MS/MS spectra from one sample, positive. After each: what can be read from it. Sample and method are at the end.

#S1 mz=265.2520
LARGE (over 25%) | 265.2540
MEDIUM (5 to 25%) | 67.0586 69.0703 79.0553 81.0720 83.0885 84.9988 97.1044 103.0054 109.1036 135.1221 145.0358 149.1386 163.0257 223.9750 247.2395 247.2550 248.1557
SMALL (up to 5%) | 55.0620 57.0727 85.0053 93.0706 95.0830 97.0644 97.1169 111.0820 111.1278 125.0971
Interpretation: Composition C18H33O+; not identified further. Possibly formed in the source. Retention time: 3.1 min.

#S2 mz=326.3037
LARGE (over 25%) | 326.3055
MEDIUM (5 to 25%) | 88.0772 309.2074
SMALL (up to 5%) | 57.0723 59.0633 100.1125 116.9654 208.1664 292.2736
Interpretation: Best ion formula, uncertain: C20H40NO2+. This scan alone may not settle the call. Retention time: 3.1 min.

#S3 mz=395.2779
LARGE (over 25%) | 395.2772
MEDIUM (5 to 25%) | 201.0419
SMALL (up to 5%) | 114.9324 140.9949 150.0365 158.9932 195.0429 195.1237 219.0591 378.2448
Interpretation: Best ion formula, uncertain: C21H40NaO5+. This ion alone may not settle the call. Retention time: 3.3 min.

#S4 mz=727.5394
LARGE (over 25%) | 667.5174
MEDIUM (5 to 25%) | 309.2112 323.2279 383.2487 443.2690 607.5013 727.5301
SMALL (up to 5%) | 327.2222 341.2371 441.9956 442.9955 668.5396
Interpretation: Ranked ion formulas (unconfirmed): C38H81O8P2+ (score 0.21, explains 94%). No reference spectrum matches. Retention time: 3.3 min.

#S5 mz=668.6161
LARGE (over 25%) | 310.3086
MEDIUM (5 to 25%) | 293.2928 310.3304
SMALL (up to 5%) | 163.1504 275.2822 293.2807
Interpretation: Composition C41H82NO5+; not identified further. This scan alone may not settle the call. Retention time: 3.7 min.

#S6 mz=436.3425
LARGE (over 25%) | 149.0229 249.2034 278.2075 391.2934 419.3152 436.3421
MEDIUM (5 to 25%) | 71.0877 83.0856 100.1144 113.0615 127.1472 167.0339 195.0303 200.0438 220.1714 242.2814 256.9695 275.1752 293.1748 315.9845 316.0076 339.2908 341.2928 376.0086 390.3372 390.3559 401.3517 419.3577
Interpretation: Composition C26H46NO4+; not identified further. Retention time: 4.2 min.

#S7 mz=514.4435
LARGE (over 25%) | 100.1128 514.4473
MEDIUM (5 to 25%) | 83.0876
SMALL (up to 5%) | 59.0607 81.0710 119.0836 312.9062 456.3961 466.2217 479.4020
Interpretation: Best ion formula, uncertain: C30H60NO5+. This scan alone may not settle the call. Retention time: 4.5 min.
Assigned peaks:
  100.1128 C6H14N+
  514.4473 C30H60NO5+ precursor

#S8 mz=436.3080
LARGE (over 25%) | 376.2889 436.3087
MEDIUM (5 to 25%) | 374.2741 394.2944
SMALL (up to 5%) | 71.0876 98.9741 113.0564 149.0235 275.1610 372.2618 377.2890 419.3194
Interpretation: Precursor loses C2H4O2 to 376.2889. Ranked ion formulas (unconfirmed): C22H46NO5S+ (score 0.31, explains 61%). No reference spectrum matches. Retention time: 4.6 min.

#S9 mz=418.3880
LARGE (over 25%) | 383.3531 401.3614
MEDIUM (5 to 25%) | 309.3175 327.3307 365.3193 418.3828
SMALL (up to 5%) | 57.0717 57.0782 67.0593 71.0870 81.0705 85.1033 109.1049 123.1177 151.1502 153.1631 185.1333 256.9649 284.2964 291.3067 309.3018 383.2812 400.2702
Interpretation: Tentatively the lipid MG 21:0 (C24H48O4, [M+NH4]+). Retention time: 5.2 min.
Assigned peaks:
  309.3175 C21H41O+
  383.3531 C24H47O3+ loss of H2O + NH3
  401.3614 C24H49O4+ loss of NH3

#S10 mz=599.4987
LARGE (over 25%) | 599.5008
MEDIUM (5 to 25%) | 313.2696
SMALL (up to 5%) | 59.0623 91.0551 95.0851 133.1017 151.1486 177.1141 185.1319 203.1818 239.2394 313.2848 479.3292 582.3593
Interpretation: Low-mass fragments fit 151.1486 C11H19+, 133.1017 C10H13+, 95.0851 C7H11+, 91.0551 C7H7+. No confident formula. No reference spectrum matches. Retention time: 5.3 min.

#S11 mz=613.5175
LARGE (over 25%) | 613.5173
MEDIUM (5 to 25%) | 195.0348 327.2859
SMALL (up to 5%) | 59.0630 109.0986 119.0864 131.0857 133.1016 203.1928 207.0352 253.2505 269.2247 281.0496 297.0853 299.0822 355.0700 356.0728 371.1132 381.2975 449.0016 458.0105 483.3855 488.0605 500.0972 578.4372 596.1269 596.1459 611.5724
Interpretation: Best ion formula, uncertain: C40H69O4+. Retention time: 5.6 min.

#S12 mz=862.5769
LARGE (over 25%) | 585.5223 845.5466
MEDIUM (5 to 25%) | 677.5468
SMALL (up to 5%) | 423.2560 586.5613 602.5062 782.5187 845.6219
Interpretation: Probably PI O-36:4, C45H81O12P, as [M+NH4]+. This scan alone may not settle the call. Retention time: 5.6 min.
Assigned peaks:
  585.5223 C39H69O3+
  677.5468 C38H78O7P+

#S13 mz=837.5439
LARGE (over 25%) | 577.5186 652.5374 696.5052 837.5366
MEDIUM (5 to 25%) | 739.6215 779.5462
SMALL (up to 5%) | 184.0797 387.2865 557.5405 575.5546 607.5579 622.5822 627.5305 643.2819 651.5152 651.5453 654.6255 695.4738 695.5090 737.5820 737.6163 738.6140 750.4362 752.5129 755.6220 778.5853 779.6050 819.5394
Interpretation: Best ion formula, uncertain: C46H79NO10P+. What was isolated is the M+1 isotope of that ion. Retention time: 5.7 min.

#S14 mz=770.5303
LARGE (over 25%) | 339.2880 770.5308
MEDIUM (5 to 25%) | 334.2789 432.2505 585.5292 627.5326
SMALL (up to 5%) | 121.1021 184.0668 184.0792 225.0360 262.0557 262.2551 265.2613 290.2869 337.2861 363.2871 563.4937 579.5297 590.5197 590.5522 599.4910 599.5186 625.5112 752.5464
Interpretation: Tentatively the lipid PS O-36:4 (C42H76NO9P, [M+H]+). Retention time: 5.7 min.
Assigned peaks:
  262.2551 C18H32N+
  337.2861 C18H42O3P+
  339.2880 C21H39O3+
  432.2505 C21H39NO6P+
  585.5292 C39H69O3+
  599.5186 C36H72O4P+
  627.5326 C41H71O4+
  770.5308 C42H77NO9P+ precursor

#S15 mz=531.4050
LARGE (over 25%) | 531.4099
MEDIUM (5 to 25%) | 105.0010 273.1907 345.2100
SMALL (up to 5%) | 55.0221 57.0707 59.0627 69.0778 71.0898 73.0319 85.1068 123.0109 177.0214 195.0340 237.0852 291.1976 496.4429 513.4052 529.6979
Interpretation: Tentatively CCCCCCCCCCCCOC(=O)CCSCCC(=O)OCCCCCCC(O)CCCCC or a related isomer (C30H58O5S, [M+H]+). This scan alone may not settle the call. Retention time: 5.9 min.
Assigned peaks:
  57.0707 C4H9+
  105.0010 C3H5O2S+
  123.0109 C3H7O3S+
  177.0214 C6H9O4S+
  345.2100 C18H33O4S+
  531.4099 C30H59O5S+ precursor
Structure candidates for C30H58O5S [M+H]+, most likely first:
  0.12 CCCCCCCCCCCCOC(=O)CCSCCC(=O)OCCCCCCC(O)CCCCC
  0.10 Didodecyl 3,3'-sulphinylbispropionate, CCCCCCCCCCCCOC(=O)CC[S+]([O-])CCC(=O)OCCCCCCCCCCCC
  0.78 not listed

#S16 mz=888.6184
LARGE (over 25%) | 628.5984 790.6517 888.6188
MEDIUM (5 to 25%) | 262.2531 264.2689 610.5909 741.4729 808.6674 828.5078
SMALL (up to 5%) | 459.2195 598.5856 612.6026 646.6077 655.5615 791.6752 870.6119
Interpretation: Composition C48H90NO11S+; not identified further. Retention time: 6.3 min.

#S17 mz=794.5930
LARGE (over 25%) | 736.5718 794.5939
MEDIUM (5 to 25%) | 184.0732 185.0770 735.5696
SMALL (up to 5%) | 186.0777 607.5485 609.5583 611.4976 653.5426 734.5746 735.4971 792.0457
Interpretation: Best ion formula, uncertain: C46H83NO7P+. What was isolated is the M+2 isotope of that ion. Retention time: 6.7 min.

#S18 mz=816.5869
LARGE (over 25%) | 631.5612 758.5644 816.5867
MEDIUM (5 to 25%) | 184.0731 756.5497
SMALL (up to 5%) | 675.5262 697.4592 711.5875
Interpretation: Best ion formula, uncertain: C48H83NO7P+. This ion alone may not settle the call. Retention time: 6.8 min.
Assigned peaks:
  184.0731 C5H15NO4P+
  756.5497 C46H77O6P+•
  758.5644 C46H79O6P+•
  816.5867 C48H83NO7P+ precursor

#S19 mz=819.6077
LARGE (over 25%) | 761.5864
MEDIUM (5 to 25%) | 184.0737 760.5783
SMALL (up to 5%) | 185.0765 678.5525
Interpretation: Probably PC O-40:7, C48H84NO7P, as [M+H]+. What was isolated is the M+1 isotope of that ion. Retention time: 6.8 min.

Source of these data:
Species: Mus musculus
Run details: material: sciatic nerve; time: 36 weeks of age; treatment: high-fat diet (54% kcal lard); strain: BTBR; genotype: ob/+ heterozygote; method: QTOF positive mode
Project: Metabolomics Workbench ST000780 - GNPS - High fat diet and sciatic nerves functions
